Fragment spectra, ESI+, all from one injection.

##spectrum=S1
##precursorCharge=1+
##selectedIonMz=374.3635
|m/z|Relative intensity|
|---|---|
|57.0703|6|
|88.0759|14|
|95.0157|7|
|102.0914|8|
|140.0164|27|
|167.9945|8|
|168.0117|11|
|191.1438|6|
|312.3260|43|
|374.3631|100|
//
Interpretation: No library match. Formula: undetermined. Low-mass fragments fit 102.0914 C5H12NO+, 88.0759 C4H10NO+, 57.0703 C4H9+. tR 320 s.

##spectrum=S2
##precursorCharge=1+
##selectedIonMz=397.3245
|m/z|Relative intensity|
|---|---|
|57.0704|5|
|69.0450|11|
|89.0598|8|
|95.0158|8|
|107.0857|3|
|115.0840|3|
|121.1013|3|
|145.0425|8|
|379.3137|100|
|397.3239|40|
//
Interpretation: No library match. Formula candidates: C23H45N2OS+ 0.44. Neutral losses: H2O to 379.3137. Low-mass fragments fit 89.0598 C4H9O2+, 69.0450 C3H5N2+, 57.0704 C4H9+. tR 316 s.

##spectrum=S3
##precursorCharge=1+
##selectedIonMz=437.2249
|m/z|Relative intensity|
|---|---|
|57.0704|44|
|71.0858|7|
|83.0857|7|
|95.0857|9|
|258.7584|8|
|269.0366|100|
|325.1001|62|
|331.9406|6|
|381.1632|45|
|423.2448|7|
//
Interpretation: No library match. Formula: undetermined. Neutral losses: C4H8 to 381.1632. Low-mass fragments fit 95.0857 C7H11+, 83.0857 C6H11+, 71.0858 C5H11+, 57.0704 C4H9+. tR 321 s.

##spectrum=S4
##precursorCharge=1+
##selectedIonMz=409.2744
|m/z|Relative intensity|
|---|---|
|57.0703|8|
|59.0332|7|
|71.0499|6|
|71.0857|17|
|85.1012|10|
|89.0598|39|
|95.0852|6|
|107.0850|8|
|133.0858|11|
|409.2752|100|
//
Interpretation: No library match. Formula: undetermined. Low-mass fragments fit 133.0858 C6H13O3+, 107.0850 C8H11+, 95.0852 C7H11+, 89.0598 C4H9O2+, 85.1012 C6H13+, 71.0857 C5H11+, 57.0703 C4H9+. tR 300 s.

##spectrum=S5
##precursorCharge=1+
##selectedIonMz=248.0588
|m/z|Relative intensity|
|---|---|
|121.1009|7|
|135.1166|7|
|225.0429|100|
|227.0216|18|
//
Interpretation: Reads as siloxane background ion. tR 297 s.

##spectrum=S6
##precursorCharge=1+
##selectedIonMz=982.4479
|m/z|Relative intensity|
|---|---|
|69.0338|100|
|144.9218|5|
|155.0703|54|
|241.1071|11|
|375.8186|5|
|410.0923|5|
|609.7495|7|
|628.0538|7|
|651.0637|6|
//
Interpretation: Likely formula C44H68O23 ([M+NH4]+, ion C44H72NO23+). tR 306 s.
Peak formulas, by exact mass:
69.0338 C4H5O+
155.0703 C8H11O3+
241.1071 C12H17O5+
410.0923 C14H20NO13+
Possible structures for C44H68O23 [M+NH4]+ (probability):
CC(O)CC(=O)OC(C)CC(=O)OC(C)CC(=O)OC(C)CC(=O)OC(C)CC(=O)OC(C)CC(=O)OC(C)CC(=O)OC(C)CC(=O)OC(C)CC(=O)OC(C)CC(=O)OC(C)CC(=O)O (in silico), p=0.19
not listed, p=0.81

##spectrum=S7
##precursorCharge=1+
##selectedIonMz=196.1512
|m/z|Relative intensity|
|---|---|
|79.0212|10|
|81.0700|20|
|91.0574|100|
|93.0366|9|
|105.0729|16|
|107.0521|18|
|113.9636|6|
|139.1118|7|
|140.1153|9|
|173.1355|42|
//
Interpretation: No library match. Formula: undetermined. tR 291 s.

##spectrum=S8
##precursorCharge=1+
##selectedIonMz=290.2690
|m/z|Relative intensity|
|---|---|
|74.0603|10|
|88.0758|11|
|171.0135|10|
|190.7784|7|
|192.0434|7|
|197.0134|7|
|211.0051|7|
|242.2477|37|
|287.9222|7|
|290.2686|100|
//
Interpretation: Likely formula C16H35NO3 ([M+H]+, ion C16H36NO3+). tR 293 s.
Peak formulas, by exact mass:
74.0603 C3H8NO+
88.0758 C4H10NO+
242.2477 C15H32NO+ (loss of CH4O2)
290.2686 precursor

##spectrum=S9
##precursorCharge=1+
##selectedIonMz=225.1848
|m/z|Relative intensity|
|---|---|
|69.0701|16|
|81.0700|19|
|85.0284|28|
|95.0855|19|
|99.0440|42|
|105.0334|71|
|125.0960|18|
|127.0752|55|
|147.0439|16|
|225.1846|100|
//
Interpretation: The ion is C14H25O2+. tR 315 s.
Peak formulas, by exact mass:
69.0701 C5H9+
81.0700 C6H9+
85.0284 C4H5O2+
95.0855 C7H11+
99.0440 C5H7O2+
125.0960 C8H13O+
127.0752 C7H11O2+ (loss of C7H14)
225.1846 precursor

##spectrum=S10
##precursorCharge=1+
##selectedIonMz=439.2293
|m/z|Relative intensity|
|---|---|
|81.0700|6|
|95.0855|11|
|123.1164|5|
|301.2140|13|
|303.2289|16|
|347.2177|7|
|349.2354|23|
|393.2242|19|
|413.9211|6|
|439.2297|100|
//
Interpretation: Tentative composition C21H36NaO8+. tR 317 s.
Peak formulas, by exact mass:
81.0700 C6H9+
95.0855 C7H11+
123.1164 C9H15+
301.2140 C18H30NaO2+
303.2289 C18H32NaO2+
349.2354 C19H34NaO4+ (loss of C2H2O4)
393.2242 C20H34NaO6+ (loss of CH2O2)
439.2297 precursor

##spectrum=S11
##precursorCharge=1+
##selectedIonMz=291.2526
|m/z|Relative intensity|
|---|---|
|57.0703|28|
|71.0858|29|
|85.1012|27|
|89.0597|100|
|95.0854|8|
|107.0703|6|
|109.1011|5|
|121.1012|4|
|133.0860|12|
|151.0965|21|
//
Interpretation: [M+H]+ of C16H34O4; a weak lead is 2-[2-(2-decoxyethoxy)ethoxy]ethanol, CCCCCCCCCCOCCOCCOCCO or something close to it. Likely class: Organooxygen compounds. tR 316 s.
Peak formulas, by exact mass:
57.0703 C4H9+
71.0858 C5H11+
85.1012 C6H13+
95.0854 C7H11+
107.0703 C4H11O3+
109.1011 C8H13+
121.1012 C9H13+
151.0965 C6H15O4+
Possible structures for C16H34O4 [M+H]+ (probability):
2-[2-(2-decoxyethoxy)ethoxy]ethanol, CCCCCCCCCCOCCOCCOCCO, p=0.68
2-[2-(2-decan-2-yloxyethoxy)ethoxy]ethanol, CCCCCCCCC(C)OCCOCCOCCO, p=0.07
not listed, p=0.25

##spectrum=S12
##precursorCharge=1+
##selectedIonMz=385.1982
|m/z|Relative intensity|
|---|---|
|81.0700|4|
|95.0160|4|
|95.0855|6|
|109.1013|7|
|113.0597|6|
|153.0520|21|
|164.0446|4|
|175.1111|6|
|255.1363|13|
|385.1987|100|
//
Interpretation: Tentative composition C21H30NaO5+. tR 315 s.
Peak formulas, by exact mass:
81.0700 C6H9+
95.0855 C7H11+
109.1013 C8H13+
113.0597 C6H9O2+
153.0520 C6H10NaO3+
175.1111 C12H15O+
255.1363 C15H20NaO2+
385.1987 precursor

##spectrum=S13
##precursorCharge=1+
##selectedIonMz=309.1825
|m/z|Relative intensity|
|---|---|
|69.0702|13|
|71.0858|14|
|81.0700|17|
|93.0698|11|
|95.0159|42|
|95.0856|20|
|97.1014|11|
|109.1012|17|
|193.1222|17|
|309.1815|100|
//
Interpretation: Likely formula C14H29O5P ([M+H]+, ion C14H30O5P+). Likely class: Organic phosphonic acids and derivatives. A better scan would help confirm this. tR 309 s.
Peak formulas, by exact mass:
69.0702 C5H9+
71.0858 C5H11+
81.0700 C6H9+
93.0698 C7H9+
95.0856 C7H11+
97.1014 C7H13+
109.1012 C8H13+
193.1222 C12H17O2+
309.1815 precursor

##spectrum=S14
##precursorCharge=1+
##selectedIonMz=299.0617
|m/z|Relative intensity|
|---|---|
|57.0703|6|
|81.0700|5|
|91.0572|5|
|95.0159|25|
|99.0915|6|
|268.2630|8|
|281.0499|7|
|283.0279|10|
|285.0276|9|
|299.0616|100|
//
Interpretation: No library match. Formula: undetermined. Low-mass fragments fit 81.0700 C6H9+, 57.0703 C4H9+. tR 296 s.

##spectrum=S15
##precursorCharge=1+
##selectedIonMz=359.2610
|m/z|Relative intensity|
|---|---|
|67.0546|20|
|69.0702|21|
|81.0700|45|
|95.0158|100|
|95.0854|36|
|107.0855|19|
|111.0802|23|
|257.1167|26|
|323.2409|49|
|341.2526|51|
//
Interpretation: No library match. Formula: undetermined. Neutral losses: 2 H2O to 323.2409. Low-mass fragments fit 111.0802 C7H11O+, 107.0855 C8H11+, 95.0854 C7H11+, 81.0700 C6H9+, 69.0702 C5H9+, 67.0546 C5H7+. tR 309 s.

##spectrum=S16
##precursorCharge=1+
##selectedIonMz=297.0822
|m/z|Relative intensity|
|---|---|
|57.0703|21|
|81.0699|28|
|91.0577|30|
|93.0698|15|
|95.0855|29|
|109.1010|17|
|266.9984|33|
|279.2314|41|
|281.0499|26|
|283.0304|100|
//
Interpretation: Reads as metal adduct ion. tR 296 s.

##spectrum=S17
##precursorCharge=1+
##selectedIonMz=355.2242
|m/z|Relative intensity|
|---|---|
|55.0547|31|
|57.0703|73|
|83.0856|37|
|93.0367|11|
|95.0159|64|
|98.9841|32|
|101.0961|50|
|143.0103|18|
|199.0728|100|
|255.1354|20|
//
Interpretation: Likely formula C16H35O6P ([M+H]+, ion C16H36O6P+). tR 320 s.
Peak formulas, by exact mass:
55.0547 C4H7+
57.0703 C4H9+
83.0856 C6H11+
98.9841 H4O4P+
101.0961 C6H13O+
143.0103 C2H8O5P+
199.0728 C6H16O5P+
255.1354 C10H24O5P+
Possible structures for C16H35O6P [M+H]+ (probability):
CCCCOCCOP(=O)(OCCCC)OCCOCCCC (in silico), p=0.21
not listed, p=0.79

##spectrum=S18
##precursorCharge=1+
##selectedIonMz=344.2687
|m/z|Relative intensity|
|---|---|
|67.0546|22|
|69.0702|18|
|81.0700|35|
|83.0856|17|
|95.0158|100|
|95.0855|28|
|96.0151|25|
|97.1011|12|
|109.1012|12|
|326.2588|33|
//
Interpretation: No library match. Formula: undetermined. Neutral losses: H2O to 326.2588. Low-mass fragments fit 109.1012 C8H13+, 97.1011 C7H13+, 95.0855 C7H11+, 83.0856 C6H11+, 81.0700 C6H9+, 69.0702 C5H9+, 67.0546 C5H7+. tR 305 s.

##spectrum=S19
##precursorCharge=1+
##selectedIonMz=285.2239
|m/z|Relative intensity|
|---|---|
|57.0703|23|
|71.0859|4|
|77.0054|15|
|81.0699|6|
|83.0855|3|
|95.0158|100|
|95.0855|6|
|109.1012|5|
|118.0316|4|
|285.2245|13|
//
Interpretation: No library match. Formula: undetermined. Low-mass fragments fit 109.1012 C8H13+, 95.0855 C7H11+, 81.0699 C6H9+, 57.0703 C4H9+. tR 299 s.

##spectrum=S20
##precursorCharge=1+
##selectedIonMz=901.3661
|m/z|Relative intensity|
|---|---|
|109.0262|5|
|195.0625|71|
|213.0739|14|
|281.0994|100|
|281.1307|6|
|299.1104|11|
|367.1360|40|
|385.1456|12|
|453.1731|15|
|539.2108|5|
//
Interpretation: [M+Na]+ of C40H62O21, probably CC(O)CC(=O)OC(C)CC(=O)OC(C)CC(=O)OC(C)CC(=O)OC(C)CC(=O)OC(C)CC(=O)OC(C)CC(=O)OC(C)CC(=O)OC(C)CC(=O)OC(C)CC(=O)O. Likely class: Carboxylic acids and derivatives. tR 295 s.
Peak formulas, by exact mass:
109.0262 C4H6NaO2+
195.0625 C8H12NaO4+
213.0739 C8H14NaO5+
281.0994 C12H18NaO6+
299.1104 C12H20NaO7+
367.1360 C16H24NaO8+
385.1456 C16H26NaO9+
453.1731 C20H30NaO10+
Possible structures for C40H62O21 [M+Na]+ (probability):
CC(O)CC(=O)OC(C)CC(=O)OC(C)CC(=O)OC(C)CC(=O)OC(C)CC(=O)OC(C)CC(=O)OC(C)CC(=O)OC(C)CC(=O)OC(C)CC(=O)OC(C)CC(=O)O, p=0.76
not listed, p=0.24

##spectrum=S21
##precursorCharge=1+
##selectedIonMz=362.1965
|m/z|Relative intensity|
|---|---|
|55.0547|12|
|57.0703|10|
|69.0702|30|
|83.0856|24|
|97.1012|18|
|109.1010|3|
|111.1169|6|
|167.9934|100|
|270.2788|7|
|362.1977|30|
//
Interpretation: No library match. Formula candidates: C21H32NS2+ 0.08. Low-mass fragments fit 111.1169 C8H15+, 97.1012 C7H13+, 83.0856 C6H11+, 69.0702 C5H9+, 57.0703 C4H9+, 55.0547 C4H7+. tR 297 s.

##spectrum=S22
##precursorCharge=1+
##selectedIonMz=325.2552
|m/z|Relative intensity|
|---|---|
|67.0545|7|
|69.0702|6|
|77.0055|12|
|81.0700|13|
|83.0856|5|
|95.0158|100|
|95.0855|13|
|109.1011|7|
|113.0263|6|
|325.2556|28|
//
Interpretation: Tentative composition C20H37OS+. This ion alone may not settle the call. Some main peaks are unassigned, so the spectrum may be mixed. tR 292 s.

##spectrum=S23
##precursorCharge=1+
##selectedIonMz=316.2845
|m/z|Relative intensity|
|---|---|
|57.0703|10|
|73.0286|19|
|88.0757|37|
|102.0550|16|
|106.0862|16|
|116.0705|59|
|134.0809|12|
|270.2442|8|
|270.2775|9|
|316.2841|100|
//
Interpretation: [M+H]+ of C18H37NO3; a weak lead is CCCCCCCCCCCCCCNC(C(=O)O)C(C)O or something close to it. tR 306 s.
Peak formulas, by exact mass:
57.0703 C4H9+
73.0286 C3H5O2+
88.0757 C4H10NO+
102.0550 C4H8NO2+
106.0862 C4H12NO2+
116.0705 C5H10NO2+
134.0809 C5H12NO3+
316.2841 precursor
Possible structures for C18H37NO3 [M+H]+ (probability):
CCCCCCCCCCCCCCNC(C(=O)O)C(C)O, p=0.52
CCCCCCCCCCCCCCCNC(CO)C(=O)O, p=0.09
not listed, p=0.39

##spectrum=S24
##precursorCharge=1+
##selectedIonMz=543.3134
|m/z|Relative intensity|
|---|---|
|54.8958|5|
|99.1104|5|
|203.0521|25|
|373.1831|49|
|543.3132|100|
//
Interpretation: Likely formula C26H48O10 ([M+Na]+, ion C26H48NaO10+). tR 305 s.
Peak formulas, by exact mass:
203.0521 C6H12NaO6+
373.1831 C16H30NaO8+
543.3132 precursor
Possible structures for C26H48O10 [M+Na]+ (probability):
CCCCCCCC(CC(=O)O)OC(=O)CC(CCCCCCC)OC1OC(CO)C(O)C(O)C1O (in silico), p=0.10
not listed, p=0.90

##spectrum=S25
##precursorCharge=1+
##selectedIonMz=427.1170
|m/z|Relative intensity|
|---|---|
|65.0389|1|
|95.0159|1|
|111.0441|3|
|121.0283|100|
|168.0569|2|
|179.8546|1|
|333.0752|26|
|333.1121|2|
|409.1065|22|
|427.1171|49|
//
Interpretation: Tentative composition C26H19O6+. tR 291 s.
Peak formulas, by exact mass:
121.0283 C7H5O2+
333.0752 C20H13O5+ (loss of C6H6O)
409.1065 C26H17O5+ (loss of H2O)
427.1171 precursor

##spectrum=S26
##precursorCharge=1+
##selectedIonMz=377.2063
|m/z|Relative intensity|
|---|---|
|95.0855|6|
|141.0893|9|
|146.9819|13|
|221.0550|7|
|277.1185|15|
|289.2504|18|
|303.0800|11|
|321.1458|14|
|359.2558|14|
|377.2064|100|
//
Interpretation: Likely formula C16H35O6P ([M+Na]+, ion C16H35NaO6P+). tR 321 s.

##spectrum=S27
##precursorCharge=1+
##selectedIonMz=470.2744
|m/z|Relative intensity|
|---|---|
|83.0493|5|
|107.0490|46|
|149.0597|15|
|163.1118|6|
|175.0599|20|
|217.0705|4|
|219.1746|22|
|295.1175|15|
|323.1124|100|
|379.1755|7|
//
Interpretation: Tentative composition C24H40NO8+. tR 312 s.
Peak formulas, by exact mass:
83.0493 C5H7O+
107.0490 C7H7O+
149.0597 C9H9O2+
163.1118 C11H15O+
175.0599 C7H11O5+
219.1746 C15H23O+
295.1175 C15H19O6+
Possible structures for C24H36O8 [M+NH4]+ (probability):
CC(C)(C)c1cc(CCC(=O)OCC(CO)(COC=O)COC=O)cc(C(C)(C)C)c1O (in silico), p=0.13
not listed, p=0.87

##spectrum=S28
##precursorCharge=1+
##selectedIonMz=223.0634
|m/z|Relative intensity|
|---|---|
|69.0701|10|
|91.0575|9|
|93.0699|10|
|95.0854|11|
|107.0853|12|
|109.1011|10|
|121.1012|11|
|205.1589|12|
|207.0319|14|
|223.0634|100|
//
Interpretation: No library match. Formula: undetermined. Low-mass fragments fit 107.0853 C8H11+, 95.0854 C7H11+, 93.0699 C7H9+, 69.0701 C5H9+. tR 296 s.

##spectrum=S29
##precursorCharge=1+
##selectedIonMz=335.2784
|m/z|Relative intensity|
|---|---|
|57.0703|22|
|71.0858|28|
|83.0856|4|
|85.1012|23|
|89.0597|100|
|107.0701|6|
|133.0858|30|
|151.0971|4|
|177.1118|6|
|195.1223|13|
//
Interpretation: [M+H]+ of C18H38O5; a weak lead is 2-[2-[2-(2-decoxyethoxy)ethoxy]ethoxy]ethanol, CCCCCCCCCCOCCOCCOCCOCCO or something close to it. Likely class: Organooxygen compounds. tR 318 s.
Peak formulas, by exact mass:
57.0703 C4H9+
71.0858 C5H11+
83.0856 C6H11+
85.1012 C6H13+
107.0701 C4H11O3+
195.1223 C8H19O5+
Possible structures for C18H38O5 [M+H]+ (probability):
2-[2-[2-(2-decoxyethoxy)ethoxy]ethoxy]ethanol, CCCCCCCCCCOCCOCCOCCOCCO, p=0.69
not listed, p=0.31

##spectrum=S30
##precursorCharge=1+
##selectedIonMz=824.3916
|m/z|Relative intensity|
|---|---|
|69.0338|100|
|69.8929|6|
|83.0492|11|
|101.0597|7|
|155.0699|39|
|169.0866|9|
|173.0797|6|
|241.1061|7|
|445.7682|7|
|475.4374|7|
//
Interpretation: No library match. Formula: undetermined. Low-mass fragments fit 155.0699 C8H11O3+, 101.0597 C5H9O2+, 83.0492 C5H7O+, 69.0338 C4H5O+. tR 293 s.

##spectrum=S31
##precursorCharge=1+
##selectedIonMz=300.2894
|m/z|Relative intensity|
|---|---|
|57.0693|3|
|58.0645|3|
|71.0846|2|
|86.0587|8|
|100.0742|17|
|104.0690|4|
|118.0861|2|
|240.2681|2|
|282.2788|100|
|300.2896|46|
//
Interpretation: Tentatively the lipid SPB 18:1;O2 (C18H37NO2, [M+H]+). tR 305 s.
Peak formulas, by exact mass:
282.2788 C18H36NO+ (loss of H2O)
300.2896 precursor

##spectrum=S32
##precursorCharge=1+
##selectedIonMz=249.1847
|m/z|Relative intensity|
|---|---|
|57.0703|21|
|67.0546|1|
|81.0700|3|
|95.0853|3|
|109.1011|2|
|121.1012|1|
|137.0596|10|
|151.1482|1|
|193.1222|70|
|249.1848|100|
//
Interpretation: [M+H]+ of C16H24O2, probably 3',5'-Bis(tert-butyl)-4'-hydroxyacetophenone, CC(=O)c1cc(C(C)(C)C)c(O)c(C(C)(C)C)c1. tR 314 s.
Peak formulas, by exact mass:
57.0703 C4H9+
137.0596 C8H9O2+
193.1222 C12H17O2+ (loss of C4H8)
249.1848 precursor
Possible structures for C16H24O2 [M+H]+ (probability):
3',5'-Bis(tert-butyl)-4'-hydroxyacetophenone, CC(=O)c1cc(C(C)(C)C)c(O)c(C(C)(C)C)c1, p=0.76
1-(3,5-ditert-butyl-2-hydroxyphenyl)ethanone, CC(=O)c1cc(C(C)(C)C)cc(C(C)(C)C)c1O, p=0.03
7-tert-butyl-2,2,8-trimethyl-3,4-dihydrochromen-6-ol, Cc1c2c(cc(O)c1C(C)(C)C)CCC(C)(C)O2, p=0.03
not listed, p=0.18

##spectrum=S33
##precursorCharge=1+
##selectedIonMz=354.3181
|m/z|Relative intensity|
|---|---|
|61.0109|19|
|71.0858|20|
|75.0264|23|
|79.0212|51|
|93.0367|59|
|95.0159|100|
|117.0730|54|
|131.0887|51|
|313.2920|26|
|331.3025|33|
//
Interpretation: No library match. Formula: undetermined. Low-mass fragments fit 71.0858 C5H11+. tR 323 s.

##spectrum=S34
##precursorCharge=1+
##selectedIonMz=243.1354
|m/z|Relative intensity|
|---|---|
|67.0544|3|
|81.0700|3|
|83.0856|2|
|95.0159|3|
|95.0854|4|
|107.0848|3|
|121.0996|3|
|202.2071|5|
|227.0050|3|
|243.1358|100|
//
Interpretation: Tentative composition C14H20NaO2+. This ion alone may not settle the call. tR 302 s.
Peak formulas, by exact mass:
67.0544 C5H7+
81.0700 C6H9+
83.0856 C6H11+
95.0854 C7H11+
107.0848 C8H11+
243.1358 precursor

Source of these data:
MS platform: Q Exactive
Run details: run type: blank
Study: Bacteriophage
